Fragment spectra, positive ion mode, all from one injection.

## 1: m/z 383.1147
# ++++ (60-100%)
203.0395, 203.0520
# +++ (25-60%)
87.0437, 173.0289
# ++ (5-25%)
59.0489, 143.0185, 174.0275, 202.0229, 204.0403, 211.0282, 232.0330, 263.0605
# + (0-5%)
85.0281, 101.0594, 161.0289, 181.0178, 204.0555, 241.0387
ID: Neutral losses: C6H12O6 to 203.0520. Fragments with one fitting formula: 87.0437 C4H7O2+, 59.0489 C3H7O+. Formula candidates: C12H24NaO12+ (score 0.29, explains 77%). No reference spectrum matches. RT 6.6 min.

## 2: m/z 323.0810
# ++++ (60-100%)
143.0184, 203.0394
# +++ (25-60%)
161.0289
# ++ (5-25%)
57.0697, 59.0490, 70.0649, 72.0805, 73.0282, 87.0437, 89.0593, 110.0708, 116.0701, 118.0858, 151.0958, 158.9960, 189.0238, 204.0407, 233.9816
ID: Neutral losses: C6H10O5 to 161.0289, C6H12O6 to 143.0184. Fragments with one fitting formula: 118.0858 C5H12NO2+, 116.0701 C5H10NO2+, 110.0708 C5H8N3+, 89.0593 C4H9O2+, 87.0437 C4H7O2+, 73.0282 C3H5O2+, 72.0805 C4H10N+, 70.0649 C4H8N+, 59.0490 C3H7O+, 57.0697 C4H9+. Formula: undetermined. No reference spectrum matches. RT 6.6 min.

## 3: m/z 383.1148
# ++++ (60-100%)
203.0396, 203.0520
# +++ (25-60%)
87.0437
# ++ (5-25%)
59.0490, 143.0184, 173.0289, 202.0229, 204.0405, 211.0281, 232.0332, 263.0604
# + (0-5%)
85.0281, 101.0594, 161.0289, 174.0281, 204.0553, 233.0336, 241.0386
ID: Neutral losses: C6H12O6 to 203.0520. Fragments with one fitting formula: 87.0437 C4H7O2+, 59.0490 C3H7O+. Formula candidates: C12H24NaO12+ (score 0.28, explains 80%). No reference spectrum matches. RT 6.6 min.

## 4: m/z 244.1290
# ++++ (60-100%)
70.0649 [C4H8N+]
# +++ (25-60%)
84.0805 [C5H10N+], 147.1124 [C6H15N2O2+ (loss of C4H3NO2)], 187.1435, 209.0914 [C10H13N2O3+ (loss of H2O + NH3)]
# ++ (5-25%)
101.1069 [C5H13N2+], 120.0804 [C8H10N+], 129.1019 [C6H13N2O+], 130.0858 [C6H12NO2+], 142.1223 [C8H16NO+], 147.0759 [C5H11N2O3+ (loss of C5H7NO)], 167.0810 [C8H11N2O2+ (loss of C2H7NO2)], 185.0915 [C8H13N2O3+ (loss of C2H5NO)], 217.0916, 226.1178 [C10H16N3O3+ (loss of H2O)], 226.1544, 227.1016 [C10H15N2O4+ (loss of NH3)], 244.1279 [precursor]
ID: [M+H]+ of C10H17N3O4; probably Pro-Gln, NC(=O)CCC(NC(=O)C1CCCN1)C(=O)O or a near isomer. This scan alone may not settle the call. RT 6.6 min.
Possible structures for C10H17N3O4 [M+H]+ (probability): Pro-Gln, NC(=O)CCC(NC(=O)C1CCCN1)C(=O)O: 70%; none of these: 30%

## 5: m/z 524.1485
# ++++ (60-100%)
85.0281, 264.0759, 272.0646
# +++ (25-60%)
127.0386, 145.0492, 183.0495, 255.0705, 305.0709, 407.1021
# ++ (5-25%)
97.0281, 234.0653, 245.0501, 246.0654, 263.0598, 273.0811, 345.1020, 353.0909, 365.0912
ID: Fragments with one fitting formula: 145.0492 C6H9O4+, 127.0386 C6H7O3+, 97.0281 C5H5O2+, 85.0281 C4H5O2+. Formula: undetermined. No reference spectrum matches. RT 6.6 min.

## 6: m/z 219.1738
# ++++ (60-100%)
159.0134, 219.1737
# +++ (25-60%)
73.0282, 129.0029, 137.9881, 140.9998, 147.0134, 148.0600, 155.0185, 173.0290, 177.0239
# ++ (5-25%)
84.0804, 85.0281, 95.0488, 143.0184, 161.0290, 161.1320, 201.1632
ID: Neutral losses: H2O to 201.1632. Fragments with one fitting formula: 161.1320 C12H17+, 95.0488 C6H7O+. Formula: undetermined. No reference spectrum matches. RT 6.6 min.

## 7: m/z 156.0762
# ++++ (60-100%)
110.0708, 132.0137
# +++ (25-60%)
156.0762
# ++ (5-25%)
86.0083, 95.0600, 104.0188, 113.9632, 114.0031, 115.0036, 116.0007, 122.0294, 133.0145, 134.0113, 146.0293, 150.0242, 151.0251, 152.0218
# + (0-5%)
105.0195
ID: Likely formula C6H9N3O2 ([M+H]+, ion C6H10N3O2+). Some main peaks are unassigned, so the spectrum may be mixed. RT 6.6 min.

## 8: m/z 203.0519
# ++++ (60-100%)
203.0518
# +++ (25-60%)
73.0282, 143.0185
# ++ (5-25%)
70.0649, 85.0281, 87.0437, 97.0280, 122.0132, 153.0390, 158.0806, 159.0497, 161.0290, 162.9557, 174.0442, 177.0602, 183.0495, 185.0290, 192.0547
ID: Fragments with one fitting formula: 87.0437 C4H7O2+, 73.0282 C3H5O2+. Formula: undetermined. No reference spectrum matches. RT 6.6 min.

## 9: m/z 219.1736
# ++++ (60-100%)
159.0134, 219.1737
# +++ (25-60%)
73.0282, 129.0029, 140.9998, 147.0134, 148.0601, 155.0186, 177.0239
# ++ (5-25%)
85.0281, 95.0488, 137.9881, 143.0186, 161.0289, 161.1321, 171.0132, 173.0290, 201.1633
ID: Neutral losses: H2O to 201.1633. Fragments with one fitting formula: 161.1321 C12H17+, 95.0488 C6H7O+. Formula: undetermined. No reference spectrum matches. RT 6.6 min.

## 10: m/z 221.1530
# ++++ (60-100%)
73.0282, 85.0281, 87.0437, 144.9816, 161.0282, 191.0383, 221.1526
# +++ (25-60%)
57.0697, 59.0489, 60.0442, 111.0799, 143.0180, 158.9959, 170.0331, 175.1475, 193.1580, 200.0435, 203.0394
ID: Likely formula C14H20O2 ([M+H]+, ion C14H21O2+). RT 6.6 min.

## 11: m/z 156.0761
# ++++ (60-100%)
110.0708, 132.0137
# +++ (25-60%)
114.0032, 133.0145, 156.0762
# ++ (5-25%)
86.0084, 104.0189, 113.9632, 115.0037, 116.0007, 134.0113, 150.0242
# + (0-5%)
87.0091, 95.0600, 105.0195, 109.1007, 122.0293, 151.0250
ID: Likely formula C6H9N3O2 ([M+H]+, ion C6H10N3O2+). Some main peaks are unassigned, so the spectrum may be mixed. RT 6.6 min.

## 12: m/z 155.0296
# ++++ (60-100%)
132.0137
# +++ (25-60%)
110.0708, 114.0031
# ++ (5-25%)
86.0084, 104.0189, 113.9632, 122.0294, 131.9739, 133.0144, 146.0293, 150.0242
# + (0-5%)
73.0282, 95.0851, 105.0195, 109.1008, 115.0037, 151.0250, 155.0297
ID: Likely magnesium adduct ion: MgC4H7N2O3+. RT 6.6 min.

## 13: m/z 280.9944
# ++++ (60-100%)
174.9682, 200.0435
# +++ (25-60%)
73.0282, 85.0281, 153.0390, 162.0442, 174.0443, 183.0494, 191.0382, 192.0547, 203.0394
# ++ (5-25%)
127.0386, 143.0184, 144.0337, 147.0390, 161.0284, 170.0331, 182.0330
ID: Fragments with one fitting formula: 127.0386 C6H7O3+, 85.0281 C4H5O2+, 73.0282 C3H5O2+. Formula: undetermined. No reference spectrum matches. RT 6.6 min.

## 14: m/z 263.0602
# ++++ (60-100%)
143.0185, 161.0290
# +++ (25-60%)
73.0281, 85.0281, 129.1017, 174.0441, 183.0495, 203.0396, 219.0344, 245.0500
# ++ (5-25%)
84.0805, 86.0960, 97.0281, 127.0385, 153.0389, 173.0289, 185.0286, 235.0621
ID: Neutral losses: H2O to 245.0500, C2H4O2 to 203.0396. Formula: undetermined. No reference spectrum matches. RT 6.6 min.

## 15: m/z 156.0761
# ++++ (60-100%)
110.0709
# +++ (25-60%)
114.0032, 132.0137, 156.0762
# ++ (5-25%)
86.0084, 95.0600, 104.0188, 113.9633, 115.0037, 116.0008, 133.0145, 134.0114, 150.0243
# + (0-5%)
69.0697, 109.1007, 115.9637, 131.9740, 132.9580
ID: Likely formula C6H9N3O2 ([M+H]+, ion C6H10N3O2+). RT 6.6 min.

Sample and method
Organism or sample type: Archangium primigenium
Instrument: Orbitrap Fusion
This injection: method: Orbitrap Fusion
Project: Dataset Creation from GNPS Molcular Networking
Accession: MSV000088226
